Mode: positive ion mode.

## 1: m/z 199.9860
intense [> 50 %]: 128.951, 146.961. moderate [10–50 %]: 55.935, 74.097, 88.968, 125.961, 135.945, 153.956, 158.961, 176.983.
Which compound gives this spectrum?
Likely inorganic or metal-containing ion. Confidence 0.80. tR 0.1 min.

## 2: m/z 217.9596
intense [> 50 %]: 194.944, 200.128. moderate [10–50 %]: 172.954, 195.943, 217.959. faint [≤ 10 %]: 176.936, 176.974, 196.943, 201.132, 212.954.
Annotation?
Likely inorganic or metal-containing ion. Confidence 0.80. tR 0.1 min.

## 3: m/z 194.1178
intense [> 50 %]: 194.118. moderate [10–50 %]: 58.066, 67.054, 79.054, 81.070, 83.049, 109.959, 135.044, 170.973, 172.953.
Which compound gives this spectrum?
Ion formula probably C11H16NO2+. Confidence 0.90. tR 0.1 min.

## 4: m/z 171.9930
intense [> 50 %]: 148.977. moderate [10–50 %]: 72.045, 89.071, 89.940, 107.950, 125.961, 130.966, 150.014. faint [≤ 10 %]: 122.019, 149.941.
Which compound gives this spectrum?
Likely inorganic or metal-containing ion. Confidence 0.80. tR 0.1 min.

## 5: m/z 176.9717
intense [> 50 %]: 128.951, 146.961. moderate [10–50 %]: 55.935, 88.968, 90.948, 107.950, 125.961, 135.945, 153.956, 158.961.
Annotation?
Likely inorganic or metal-containing ion. Confidence 0.80. tR 0.1 min.

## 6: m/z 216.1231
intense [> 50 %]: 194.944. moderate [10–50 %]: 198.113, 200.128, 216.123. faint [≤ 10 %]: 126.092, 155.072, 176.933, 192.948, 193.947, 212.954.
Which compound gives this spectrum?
Ion formula probably C10H18NO4+. This scan alone may not settle the call. Much of the strong signal is not assigned to this ion. tR 0.2 min.

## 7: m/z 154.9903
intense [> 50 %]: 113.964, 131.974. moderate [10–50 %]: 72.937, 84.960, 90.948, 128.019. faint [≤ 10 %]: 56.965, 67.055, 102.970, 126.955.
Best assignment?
Likely inorganic or metal-containing ion. Confidence 0.80. tR 0.2 min.

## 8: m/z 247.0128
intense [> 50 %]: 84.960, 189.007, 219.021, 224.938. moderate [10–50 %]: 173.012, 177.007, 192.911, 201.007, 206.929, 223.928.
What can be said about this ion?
Mass differences fit CH2O2 to 201.007, C2H2O3 to 173.012, C6H10O5 to 84.960. tR 0.2 min.

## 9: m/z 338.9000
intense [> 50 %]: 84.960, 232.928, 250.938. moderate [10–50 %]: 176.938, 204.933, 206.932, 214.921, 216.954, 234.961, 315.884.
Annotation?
Likely inorganic or metal-containing ion. Confidence 0.80. tR 0.2 min.

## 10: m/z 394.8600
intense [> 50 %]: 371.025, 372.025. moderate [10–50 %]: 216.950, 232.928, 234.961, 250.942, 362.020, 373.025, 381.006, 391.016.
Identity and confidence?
Likely inorganic or metal-containing ion. This scan alone may not settle the call. Confidence 0.77. tR 0.2 min.

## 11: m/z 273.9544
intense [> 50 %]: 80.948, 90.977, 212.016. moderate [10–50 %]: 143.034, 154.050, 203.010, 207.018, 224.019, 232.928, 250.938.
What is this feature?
Likely inorganic or metal-containing ion. This scan alone may not settle the call. Confidence 0.78. tR 0.2 min.

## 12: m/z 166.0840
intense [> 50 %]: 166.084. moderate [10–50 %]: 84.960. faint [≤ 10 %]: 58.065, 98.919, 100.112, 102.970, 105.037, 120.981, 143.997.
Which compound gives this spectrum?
Fragments with one fitting formula: 58.065 C3H8N+. tR 0.2 min.

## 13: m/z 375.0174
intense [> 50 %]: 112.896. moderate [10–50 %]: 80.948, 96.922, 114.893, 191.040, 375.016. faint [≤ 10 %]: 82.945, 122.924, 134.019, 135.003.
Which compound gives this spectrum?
Likely inorganic or metal-containing ion. Confidence 0.80. tR 0.3 min.

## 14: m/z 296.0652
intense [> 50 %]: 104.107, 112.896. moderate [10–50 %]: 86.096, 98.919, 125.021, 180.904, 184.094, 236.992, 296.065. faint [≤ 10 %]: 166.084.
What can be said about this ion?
Ion formula C8H20KNO6P+; adduct and structure open. This scan alone may not settle the call. tR 0.3 min.

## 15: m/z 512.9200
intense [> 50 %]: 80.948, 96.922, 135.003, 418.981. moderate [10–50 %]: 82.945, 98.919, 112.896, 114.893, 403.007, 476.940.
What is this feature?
Likely inorganic or metal-containing ion. Confidence 0.80. tR 0.3 min.

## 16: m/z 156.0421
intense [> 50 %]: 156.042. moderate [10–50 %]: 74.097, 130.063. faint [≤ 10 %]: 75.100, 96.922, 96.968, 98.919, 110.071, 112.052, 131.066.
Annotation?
Mass differences fit CO2 to 112.052. tR 0.3 min.

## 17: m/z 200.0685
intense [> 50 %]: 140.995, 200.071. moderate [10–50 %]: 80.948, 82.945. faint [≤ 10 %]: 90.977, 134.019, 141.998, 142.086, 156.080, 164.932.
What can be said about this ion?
Mass differences fit C3H9N to 140.995. Fragments with one fitting formula: 156.080 C11H10N+. tR 0.3 min.

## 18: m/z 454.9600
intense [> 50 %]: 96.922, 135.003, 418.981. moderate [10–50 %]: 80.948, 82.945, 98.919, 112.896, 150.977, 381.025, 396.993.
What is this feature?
Likely inorganic or metal-containing ion. Confidence 0.80. tR 0.3 min.

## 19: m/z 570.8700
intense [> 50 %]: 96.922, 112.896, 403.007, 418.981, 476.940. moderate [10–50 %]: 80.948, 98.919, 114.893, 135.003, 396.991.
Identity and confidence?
Likely inorganic or metal-containing ion. Confidence 0.80. tR 0.3 min.

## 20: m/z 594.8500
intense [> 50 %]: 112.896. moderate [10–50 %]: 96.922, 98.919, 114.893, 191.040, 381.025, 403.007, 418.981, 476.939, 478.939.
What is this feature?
Likely inorganic or metal-containing ion. This scan alone may not settle the call. Confidence 0.78. tR 0.3 min.

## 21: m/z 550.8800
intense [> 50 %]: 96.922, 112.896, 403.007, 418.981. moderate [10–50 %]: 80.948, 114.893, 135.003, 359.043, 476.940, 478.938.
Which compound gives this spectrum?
Likely inorganic or metal-containing ion. Confidence 0.80. tR 0.3 min.

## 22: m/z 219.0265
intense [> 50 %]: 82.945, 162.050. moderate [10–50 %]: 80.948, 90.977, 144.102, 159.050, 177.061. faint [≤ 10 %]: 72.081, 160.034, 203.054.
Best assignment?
No annotation. tR 0.3 min.

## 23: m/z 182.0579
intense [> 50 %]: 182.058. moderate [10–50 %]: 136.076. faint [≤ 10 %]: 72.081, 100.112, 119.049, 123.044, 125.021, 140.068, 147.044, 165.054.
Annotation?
Fragments with one fitting formula: 72.081 C4H10N+. tR 0.3 min.

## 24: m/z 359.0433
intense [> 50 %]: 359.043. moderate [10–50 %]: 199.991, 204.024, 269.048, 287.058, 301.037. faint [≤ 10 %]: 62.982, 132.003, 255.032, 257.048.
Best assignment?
Ranked ion formulas (unconfirmed): C15H11N4O5S+ 0.12. tR 0.3 min.

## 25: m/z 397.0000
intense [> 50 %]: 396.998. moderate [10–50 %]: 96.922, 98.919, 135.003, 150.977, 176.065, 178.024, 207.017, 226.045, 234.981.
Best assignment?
Likely inorganic or metal-containing ion. This scan alone may not settle the call. Confidence 0.73. tR 0.3 min.

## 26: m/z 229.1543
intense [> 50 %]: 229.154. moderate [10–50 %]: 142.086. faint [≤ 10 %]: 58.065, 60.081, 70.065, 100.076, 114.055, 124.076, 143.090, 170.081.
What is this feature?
[M]+ of C11H21N2O3, probably Tmap, CC(C(=O)N1CCCC1C(=O)[O-])[N+](C)(C)C. Confidence 0.71. tR 0.3 min.
Possible structures for C11H20N2O3 [M]+ (probability): Tmap, CC(C(=O)N1CCCC1C(=O)[O-])[N+](C)(C)C: 0.71; something else: 0.29

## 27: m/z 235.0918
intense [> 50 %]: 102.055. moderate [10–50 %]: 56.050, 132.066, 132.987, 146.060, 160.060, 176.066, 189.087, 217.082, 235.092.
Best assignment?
Tentatively Ethylenediaminetriacetic acid, O=C(O)CNCCN(CC(=O)O)CC(=O)O (C8H14N2O6, [M+H]+). Likely class: Carboxylic acids and derivatives. Confidence 0.70. tR 0.4 min.
Possible structures for C8H14N2O6 [M+H]+ (probability): Ethylenediaminetriacetic acid, O=C(O)CNCCN(CC(=O)O)CC(=O)O: 0.70; something else: 0.30

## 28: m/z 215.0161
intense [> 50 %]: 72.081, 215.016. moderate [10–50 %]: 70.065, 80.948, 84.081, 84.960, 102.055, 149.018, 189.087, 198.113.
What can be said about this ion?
No annotation. tR 0.4 min.

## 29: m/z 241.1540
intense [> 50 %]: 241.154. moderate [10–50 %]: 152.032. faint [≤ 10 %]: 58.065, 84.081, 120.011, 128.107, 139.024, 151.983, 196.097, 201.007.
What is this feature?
Ion formula probably C12H21N2O3+. This ion alone may not settle the call. tR 0.4 min.

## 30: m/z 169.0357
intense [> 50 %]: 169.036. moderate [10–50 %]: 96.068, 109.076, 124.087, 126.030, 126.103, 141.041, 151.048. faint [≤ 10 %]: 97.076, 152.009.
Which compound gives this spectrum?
Ion formula C5H5N4O3+; adduct and structure open. tR 0.4 min.

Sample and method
Organism or sample type: Homo sapiens
Acquired on: Q Exactive
Preparation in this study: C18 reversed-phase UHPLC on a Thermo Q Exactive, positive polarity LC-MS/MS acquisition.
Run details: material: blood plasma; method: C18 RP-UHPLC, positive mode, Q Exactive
Project: ONR HumanStudy
Accession: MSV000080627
